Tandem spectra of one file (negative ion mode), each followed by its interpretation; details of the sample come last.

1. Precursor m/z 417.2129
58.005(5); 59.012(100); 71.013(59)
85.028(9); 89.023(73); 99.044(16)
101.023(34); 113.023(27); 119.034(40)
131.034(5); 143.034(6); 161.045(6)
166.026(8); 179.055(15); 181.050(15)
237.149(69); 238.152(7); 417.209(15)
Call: Tentative composition C20H33O9-. This spectrum alone may not be enough to confirm it. Energy setting: 27.5.

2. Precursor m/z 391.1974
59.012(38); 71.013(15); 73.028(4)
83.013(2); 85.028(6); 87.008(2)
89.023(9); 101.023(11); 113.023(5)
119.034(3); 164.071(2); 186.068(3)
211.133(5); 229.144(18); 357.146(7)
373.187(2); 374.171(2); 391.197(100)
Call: Tentative composition C18H31O9-. This spectrum alone may not be enough to confirm it. Energy setting: 27.5.

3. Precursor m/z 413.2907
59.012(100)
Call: C23H41O6-; most likely C23H42O6 as [M-H]-. No structure assigned. Energy setting: 27.5.

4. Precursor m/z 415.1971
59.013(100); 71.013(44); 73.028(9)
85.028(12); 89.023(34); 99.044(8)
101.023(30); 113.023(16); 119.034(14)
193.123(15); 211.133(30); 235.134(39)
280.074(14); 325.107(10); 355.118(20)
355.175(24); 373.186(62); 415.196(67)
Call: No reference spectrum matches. Formula: undetermined. Precursor loses C2H2O to 373.186, C6H12O6 to 235.134. Energy setting: 27.5.

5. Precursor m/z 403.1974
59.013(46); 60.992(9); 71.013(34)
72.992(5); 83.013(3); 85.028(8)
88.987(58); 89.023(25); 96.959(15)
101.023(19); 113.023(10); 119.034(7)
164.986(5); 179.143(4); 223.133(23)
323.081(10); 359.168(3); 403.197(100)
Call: Tentative composition C19H31O9-. This spectrum alone may not be enough to confirm it. Energy setting: 27.5.

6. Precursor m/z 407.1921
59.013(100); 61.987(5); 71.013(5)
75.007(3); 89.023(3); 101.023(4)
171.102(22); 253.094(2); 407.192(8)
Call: Tentative composition C18H31O10-. This spectrum alone may not be enough to confirm it. Energy setting: 27.5.

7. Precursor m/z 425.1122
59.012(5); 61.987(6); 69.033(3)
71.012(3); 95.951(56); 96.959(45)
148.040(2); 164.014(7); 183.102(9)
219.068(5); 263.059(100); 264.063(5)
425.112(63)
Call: C16H25O11S-; most likely C16H26O11S as [M-H]-. No structure assigned. Energy setting: 27.5.

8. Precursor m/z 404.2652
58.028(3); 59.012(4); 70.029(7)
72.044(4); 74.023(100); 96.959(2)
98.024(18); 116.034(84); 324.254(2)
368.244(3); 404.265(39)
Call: C20H38NO7-; most likely C20H39NO7 as [M-H]-. No structure assigned. Energy setting: 27.5.

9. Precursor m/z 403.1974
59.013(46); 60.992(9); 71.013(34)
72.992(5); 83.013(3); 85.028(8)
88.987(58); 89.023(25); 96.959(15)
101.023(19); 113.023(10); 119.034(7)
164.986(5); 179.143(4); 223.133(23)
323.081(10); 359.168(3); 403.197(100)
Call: Tentative composition C19H31O9-. This spectrum alone may not be enough to confirm it. Energy setting: 27.5.

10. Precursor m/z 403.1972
59.012(11); 61.987(2); 71.013(7)
73.028(1); 85.028(2); 87.008(1)
89.023(4); 98.036(11); 101.023(4)
113.023(2); 123.080(2); 141.091(1)
163.112(2); 179.144(3) (C12H19O-); 223.133(12)
241.144(61) (C13H21O4-); 242.147(5); 403.197(100) (precursor)
Call: Tentative composition C19H31O9-. This spectrum alone may not be enough to confirm it. (p = 0.76). Energy setting: 27.5.

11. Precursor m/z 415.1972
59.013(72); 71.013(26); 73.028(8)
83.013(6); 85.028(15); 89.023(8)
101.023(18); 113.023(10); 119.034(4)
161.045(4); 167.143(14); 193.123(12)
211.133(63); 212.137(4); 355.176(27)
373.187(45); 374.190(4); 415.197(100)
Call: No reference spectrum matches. Formula: undetermined. Precursor loses C2H2O to 373.187, C2H4O2 to 355.176. Energy setting: 27.5.

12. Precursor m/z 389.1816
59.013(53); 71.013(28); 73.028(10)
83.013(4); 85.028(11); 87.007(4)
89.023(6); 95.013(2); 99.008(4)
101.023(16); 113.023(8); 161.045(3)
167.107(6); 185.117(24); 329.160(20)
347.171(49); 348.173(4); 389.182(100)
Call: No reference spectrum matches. Formula: undetermined. Precursor loses C2H2O to 347.171, C2H4O2 to 329.160. Energy setting: 27.5.

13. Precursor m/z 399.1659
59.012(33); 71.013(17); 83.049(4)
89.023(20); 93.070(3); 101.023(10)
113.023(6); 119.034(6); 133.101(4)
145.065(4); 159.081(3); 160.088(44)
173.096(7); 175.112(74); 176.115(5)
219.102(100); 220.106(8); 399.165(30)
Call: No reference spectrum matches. Formula: undetermined. Precursor loses C6H12O6 to 219.102. Low-mass fragments fit 160.088 C9H10N3-. Energy setting: 27.5.

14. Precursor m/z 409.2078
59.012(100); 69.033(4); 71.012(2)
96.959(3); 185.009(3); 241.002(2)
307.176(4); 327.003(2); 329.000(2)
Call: Tentative composition C18H33O10-. This spectrum alone may not be enough to confirm it. Energy setting: 27.5.

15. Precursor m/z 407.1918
55.018(3); 59.013(67); 61.987(4)
71.013(19); 73.028(9); 83.013(5)
85.028(12); 89.023(3); 99.008(3)
101.023(23); 113.023(6); 171.102(5) (C9H15O3-)
203.128(6) (C10H19O4-); 347.171(40) (C16H27O8-); 348.174(4)
365.181(89) (C16H29O9-); 366.185(8); 407.192(100) (precursor)
Call: Tentative composition C18H31O10-. This spectrum alone may not be enough to confirm it. (p = 0.60). Energy setting: 27.5.

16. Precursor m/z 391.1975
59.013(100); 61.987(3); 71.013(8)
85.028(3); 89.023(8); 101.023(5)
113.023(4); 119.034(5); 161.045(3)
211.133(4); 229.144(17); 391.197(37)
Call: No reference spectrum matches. Formula candidates: C19H27N4O5-, score 0.34. Precursor loses C6H10O5 to 229.144. Energy setting: 27.5.

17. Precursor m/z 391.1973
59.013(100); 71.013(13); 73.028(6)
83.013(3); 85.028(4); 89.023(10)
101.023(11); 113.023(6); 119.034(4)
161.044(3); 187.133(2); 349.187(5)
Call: Tentative composition C18H31O9-. This spectrum alone may not be enough to confirm it. Energy setting: 27.5.

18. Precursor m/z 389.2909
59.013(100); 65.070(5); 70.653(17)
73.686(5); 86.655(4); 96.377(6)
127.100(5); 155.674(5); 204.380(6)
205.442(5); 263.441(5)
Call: C21H41O6-; most likely C21H42O6 as [M-H]-. No structure assigned. Energy setting: 27.5.

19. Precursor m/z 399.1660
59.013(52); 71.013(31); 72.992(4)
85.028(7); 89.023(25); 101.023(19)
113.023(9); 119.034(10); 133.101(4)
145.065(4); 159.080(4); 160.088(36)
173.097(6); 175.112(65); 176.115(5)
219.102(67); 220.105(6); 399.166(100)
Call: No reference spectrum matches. Formula: undetermined. Precursor loses C6H12O6 to 219.102. Low-mass fragments fit 160.088 C9H10N3-. Energy setting: 27.5.

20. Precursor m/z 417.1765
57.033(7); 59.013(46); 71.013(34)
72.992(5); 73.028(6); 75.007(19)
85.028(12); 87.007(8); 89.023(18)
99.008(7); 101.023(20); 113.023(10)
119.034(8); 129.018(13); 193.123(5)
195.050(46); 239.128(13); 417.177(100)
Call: Tentative composition C19H29O10-. This spectrum alone may not be enough to confirm it. Energy setting: 27.5.

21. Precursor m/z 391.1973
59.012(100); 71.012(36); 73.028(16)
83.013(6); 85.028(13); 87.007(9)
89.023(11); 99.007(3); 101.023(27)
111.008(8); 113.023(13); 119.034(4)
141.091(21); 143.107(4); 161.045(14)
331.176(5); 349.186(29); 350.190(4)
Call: Tentative composition C18H31O9-. This spectrum alone may not be enough to confirm it. Energy setting: 27.5.

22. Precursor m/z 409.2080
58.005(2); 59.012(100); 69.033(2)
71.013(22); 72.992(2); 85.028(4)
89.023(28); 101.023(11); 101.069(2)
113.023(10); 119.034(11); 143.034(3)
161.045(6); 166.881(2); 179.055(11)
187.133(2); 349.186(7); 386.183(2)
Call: Tentative composition C18H33O10-. This spectrum alone may not be enough to confirm it. Energy setting: 27.5.

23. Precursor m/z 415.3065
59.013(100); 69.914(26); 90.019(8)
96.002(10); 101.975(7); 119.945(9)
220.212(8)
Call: Tentative composition C23H43O6-. Energy setting: 27.5.

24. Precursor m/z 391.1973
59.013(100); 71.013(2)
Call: Tentative composition C18H31O9-. This spectrum alone may not be enough to confirm it. Energy setting: 27.5.

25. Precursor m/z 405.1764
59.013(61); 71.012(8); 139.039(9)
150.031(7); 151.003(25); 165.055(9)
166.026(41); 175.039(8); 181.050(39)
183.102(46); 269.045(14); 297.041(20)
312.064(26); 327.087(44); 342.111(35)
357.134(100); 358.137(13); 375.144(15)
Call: Tentative composition C18H29O10-. Some main peaks are unassigned, so the spectrum may be mixed. Energy setting: 27.5.

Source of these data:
Organism listed for the study: Portulaca oleracea
Mass spectrometer: Q Exactive
Data set: Reference metabolome of Portulaca oleracea, several tissues, redundant spectra removed
